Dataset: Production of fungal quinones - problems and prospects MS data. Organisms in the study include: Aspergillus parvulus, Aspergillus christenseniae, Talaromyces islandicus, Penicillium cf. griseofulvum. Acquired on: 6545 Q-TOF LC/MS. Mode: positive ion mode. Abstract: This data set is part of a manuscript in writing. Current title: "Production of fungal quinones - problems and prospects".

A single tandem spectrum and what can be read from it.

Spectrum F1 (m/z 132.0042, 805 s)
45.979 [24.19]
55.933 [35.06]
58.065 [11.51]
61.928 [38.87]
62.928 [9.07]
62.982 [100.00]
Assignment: Reads as inorganic or metal-containing ion. (p = 0.80)
